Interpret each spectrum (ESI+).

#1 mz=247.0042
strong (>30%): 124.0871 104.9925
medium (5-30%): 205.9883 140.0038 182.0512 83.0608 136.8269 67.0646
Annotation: Unassigned. The spectrum may be mixed. RT = 289 s

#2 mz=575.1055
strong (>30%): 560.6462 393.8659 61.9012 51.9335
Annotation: Likely inorganic or metal-containing ion. Confidence 0.65. RT = 299 s

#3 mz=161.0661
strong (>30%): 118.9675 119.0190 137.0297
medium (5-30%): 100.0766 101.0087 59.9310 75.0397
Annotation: Neutral losses: C3H6 to 119.0190. RT = 287 s

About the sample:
Organism or sample type: Homo sapiens
Mass spectrometer: Thermo Scientific Q Exactive Orbitrap
Study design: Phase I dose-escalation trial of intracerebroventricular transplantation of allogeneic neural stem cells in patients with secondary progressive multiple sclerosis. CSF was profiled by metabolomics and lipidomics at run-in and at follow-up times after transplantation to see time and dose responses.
This injection: material: cerebrospinal fluid; clinical group: secondary progressive multiple sclerosis; method: lipidomics positive mode; time: 12 months after transplantation; treatment: intracerebroventricular transplantation of allogeneic neural stem cells
Title: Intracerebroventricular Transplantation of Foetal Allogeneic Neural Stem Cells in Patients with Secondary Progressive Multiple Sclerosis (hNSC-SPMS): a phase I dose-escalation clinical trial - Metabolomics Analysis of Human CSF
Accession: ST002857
